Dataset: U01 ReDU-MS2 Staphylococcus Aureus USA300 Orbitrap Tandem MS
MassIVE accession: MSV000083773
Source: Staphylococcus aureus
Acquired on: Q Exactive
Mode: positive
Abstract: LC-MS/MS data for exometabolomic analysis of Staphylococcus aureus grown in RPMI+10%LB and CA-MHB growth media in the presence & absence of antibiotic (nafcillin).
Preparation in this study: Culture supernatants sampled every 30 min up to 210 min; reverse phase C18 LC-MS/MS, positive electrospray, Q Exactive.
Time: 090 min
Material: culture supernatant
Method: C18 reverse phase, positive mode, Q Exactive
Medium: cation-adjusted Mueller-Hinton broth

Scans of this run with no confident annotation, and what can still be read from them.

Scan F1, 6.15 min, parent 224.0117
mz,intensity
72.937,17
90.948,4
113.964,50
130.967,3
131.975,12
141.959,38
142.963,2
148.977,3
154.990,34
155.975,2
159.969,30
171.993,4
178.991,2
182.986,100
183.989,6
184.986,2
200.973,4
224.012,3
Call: Reads as inorganic or metal-containing ion.

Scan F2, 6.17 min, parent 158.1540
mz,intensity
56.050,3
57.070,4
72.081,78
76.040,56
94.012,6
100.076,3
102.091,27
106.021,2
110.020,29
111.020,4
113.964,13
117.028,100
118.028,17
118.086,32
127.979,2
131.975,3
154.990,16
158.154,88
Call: Ion C9H20NO+, likely [M+H]+ of C9H19NO; structure open. Some main peaks are unassigned, so the spectrum may be mixed.

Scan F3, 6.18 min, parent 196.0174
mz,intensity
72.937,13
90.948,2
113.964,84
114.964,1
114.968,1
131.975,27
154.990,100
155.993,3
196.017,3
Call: Reads as inorganic or metal-containing ion.

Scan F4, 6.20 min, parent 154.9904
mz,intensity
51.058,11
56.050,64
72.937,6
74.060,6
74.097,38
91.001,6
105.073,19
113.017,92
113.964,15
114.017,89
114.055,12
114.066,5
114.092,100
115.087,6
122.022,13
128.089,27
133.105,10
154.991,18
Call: Formula: undetermined. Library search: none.

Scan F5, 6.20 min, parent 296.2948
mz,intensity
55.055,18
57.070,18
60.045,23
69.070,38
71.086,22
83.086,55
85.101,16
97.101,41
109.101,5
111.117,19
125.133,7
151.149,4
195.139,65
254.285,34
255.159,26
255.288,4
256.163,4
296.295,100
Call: Ion formula probably C19H38NO+.
Annotated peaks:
  55.055 C4H7+
  57.070 C4H9+
  60.045 C2H6NO+
  69.070 C5H9+
  71.086 C5H11+
  83.086 C6H11+
  85.101 C6H13+
  97.101 C7H13+
  109.101 C8H13+
  111.117 C8H15+
  125.133 C9H17+
  151.149 C11H19+
  254.285 C17H36N+
  296.295 precursor

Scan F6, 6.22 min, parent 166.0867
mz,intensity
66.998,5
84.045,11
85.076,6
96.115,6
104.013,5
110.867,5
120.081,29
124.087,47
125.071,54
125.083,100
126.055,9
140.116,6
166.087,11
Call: Ion C9H12NO2+, likely [M+H]+ of C9H11NO2; structure open.

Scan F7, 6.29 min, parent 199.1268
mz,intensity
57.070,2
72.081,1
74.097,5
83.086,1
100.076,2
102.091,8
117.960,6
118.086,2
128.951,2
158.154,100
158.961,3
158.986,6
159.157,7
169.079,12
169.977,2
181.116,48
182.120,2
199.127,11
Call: Neutral losses: H2O to 181.116. By mass alone: 74.097 C4H12N+. Formula: undetermined. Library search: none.

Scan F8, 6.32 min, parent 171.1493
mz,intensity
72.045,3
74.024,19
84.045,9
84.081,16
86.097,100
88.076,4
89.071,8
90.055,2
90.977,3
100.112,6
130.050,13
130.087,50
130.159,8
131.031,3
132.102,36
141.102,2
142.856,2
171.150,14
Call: Ion formula probably C9H19N2O+. This spectrum alone may not be enough to confirm it.

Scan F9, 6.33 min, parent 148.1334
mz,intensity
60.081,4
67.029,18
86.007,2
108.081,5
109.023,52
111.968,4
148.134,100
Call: By mass alone: 60.081 C3H10N+. Formula: undetermined. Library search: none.

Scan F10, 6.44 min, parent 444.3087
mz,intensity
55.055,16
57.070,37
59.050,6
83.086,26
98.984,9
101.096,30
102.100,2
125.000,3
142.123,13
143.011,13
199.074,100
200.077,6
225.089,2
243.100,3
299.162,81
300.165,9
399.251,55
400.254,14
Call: Ion C20H47NO7P+, likely [M+NH4]+ of C20H43O7P; structure open. Likely class: Organic phosphoric acids and derivatives.
Annotated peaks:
  55.055 C4H7+
  57.070 C4H9+
  59.050 C3H7O+
  83.086 C6H11+
  98.984 H4O4P+
  101.096 C6H13O+
  143.011 C2H8O5P+
  199.074 C6H16O5P+
  299.162 C12H28O6P+
  399.251 C18H40O7P+

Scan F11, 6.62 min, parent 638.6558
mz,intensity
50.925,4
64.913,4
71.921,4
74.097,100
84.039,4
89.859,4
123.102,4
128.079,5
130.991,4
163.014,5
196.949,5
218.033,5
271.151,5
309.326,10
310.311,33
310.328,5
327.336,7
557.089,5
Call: By mass alone: 74.097 C4H12N+. Ranked ion formulas (unconfirmed): C40H84N3O2+, score 0.08. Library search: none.

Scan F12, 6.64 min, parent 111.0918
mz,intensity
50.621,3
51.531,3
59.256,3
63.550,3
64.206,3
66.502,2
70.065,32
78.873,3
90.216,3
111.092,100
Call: Ion formula C6H11N2+; adduct and structure open. This scan alone may not settle the call.
Annotated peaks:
  70.065 C4H8N+
  111.092 precursor

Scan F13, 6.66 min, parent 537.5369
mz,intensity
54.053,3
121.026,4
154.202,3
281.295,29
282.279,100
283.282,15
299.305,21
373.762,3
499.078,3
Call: [M+H]+ of C34H68N2O2; a weak lead is N-[2-(hexadecanoylamino)ethyl]hexadecanamide, CCCCCCCCCCCCCCCC(=O)NCCNC(=O)CCCCCCCCCCCCCCC or something close to it. Likely class: Fatty Acyls.
Annotated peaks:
  281.295 C18H37N2+
  282.279 C18H36NO+
  299.305 C18H39N2O+
Chance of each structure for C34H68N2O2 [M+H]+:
  N-[2-(hexadecanoylamino)ethyl]hexadecanamide, CCCCCCCCCCCCCCCC(=O)NCCNC(=O)CCCCCCCCCCCCCCC: 0.68
  something else: 0.32

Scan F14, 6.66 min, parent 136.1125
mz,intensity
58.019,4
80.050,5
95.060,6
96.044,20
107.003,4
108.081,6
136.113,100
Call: Ion formula probably C9H14N+. This scan alone may not settle the call.

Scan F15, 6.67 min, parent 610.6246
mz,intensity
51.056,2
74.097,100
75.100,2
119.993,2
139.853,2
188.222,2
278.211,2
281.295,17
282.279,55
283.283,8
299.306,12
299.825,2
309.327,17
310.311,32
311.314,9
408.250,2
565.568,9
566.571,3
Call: Ranked ion formulas (unconfirmed): C38H80N3O2+, score 0.85. Top candidate: [M+H]+ of C38H79N3O2. Under C38H80N3O2+: fragment formulas: 565.568 C36H73N2O2+, 310.311 C20H40NO+, 309.327 C20H41N2+, 299.306 C18H39N2O+, 282.279 C18H36NO+, 281.295 C18H37N2+, 74.097 C4H12N+. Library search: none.

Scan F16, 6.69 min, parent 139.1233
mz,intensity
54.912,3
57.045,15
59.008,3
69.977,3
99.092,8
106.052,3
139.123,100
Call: Ion formula C8H15N2+; adduct and structure open. This scan alone may not settle the call.
Annotated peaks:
  57.045 C2H5N2+
  99.092 C5H11N2+
  139.123 precursor

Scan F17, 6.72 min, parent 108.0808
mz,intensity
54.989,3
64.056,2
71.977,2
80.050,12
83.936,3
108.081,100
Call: Ion C7H10N+, likely [M+H]+ of C7H9N; structure open.
Annotated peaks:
  80.050 C5H6N+
  108.081 precursor
Chance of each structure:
  1-ethylpyridin-1-ium, CC[n+]1ccccc1 as [M]+: 0.14
  3-ethylpyridine, CCc1cccnc1 as [M+H]+: 0.07
  something else: 0.79

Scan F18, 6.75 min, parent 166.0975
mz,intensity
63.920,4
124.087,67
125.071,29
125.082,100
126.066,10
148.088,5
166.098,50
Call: Ion C8H12N3O+, likely [M+H]+ of C8H11N3O; structure open.
Annotated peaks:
  124.087 C6H10N3+
  125.071 C6H9N2O+
  126.066 C5H8N3O+
  148.088 C8H10N3+
  166.098 precursor
Chance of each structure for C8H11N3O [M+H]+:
  N-(2,5-dimethylpyrimidin-4-yl)acetamide, CC(=O)Nc1nc(C)ncc1C (in silico): 0.09
  CC(=O)Nc1cnc(C)nc1C (in silico): 0.04
  CC(=O)Nc1nc(C)cnc1C (in silico): 0.04
  something else: 0.83

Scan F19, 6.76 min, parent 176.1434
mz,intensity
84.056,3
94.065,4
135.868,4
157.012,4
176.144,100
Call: Ion formula probably C12H18N+.

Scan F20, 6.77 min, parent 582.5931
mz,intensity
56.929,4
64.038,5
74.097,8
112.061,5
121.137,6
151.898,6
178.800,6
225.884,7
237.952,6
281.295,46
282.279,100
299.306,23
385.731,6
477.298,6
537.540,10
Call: Ion formula probably C36H76N3O2+. This scan alone may not settle the call.
Annotated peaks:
  64.038 CH6NO2+
  74.097 C4H12N+
  281.295 C18H37N2+
  282.279 C18H36NO+
  299.306 C18H39N2O+
Chance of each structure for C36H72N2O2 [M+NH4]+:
  N-[2-(hexadecanoylamino)ethyl]octadecanamide, CCCCCCCCCCCCCCCCCC(=O)NCCNC(=O)CCCCCCCCCCCCCCC: 0.30
  something else: 0.70

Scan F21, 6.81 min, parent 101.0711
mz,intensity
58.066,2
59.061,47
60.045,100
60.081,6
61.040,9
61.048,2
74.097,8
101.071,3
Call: Ion formula probably C4H9N2O+.
Annotated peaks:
  59.061 C2H7N2+
  60.045 C2H6NO+
  101.071 precursor

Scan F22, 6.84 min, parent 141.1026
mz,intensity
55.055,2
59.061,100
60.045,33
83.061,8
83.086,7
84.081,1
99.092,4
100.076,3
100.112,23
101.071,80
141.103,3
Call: Ion C7H13N2O+, likely [M+H]+ of C7H12N2O; structure open.
Annotated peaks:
  59.061 C2H7N2+
  60.045 C2H6NO+
  83.061 C4H7N2+
  83.086 C6H11+
  99.092 C5H11N2+
  101.071 C4H9N2O+
  141.103 precursor

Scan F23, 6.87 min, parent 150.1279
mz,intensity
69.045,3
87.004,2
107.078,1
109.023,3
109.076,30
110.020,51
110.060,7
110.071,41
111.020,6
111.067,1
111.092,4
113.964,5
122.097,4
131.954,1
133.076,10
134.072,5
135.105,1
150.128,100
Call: Ion formula probably C10H16N+. Some main peaks are unassigned, so the spectrum may be mixed.

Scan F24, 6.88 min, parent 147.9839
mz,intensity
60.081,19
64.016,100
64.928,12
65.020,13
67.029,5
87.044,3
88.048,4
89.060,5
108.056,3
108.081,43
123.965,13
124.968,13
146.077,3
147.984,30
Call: Formula: undetermined. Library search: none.

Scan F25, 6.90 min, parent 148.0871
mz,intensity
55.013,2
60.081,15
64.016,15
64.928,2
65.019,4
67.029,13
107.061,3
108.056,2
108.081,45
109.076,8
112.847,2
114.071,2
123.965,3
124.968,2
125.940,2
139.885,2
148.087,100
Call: Ion formula probably C8H10N3+. This ion alone may not settle the call.
Annotated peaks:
  67.029 C3H3N2+
  107.061 C6H7N2+
  108.056 C5H6N3+
  108.081 C7H10N+
  109.076 C6H9N2+
  148.087 precursor
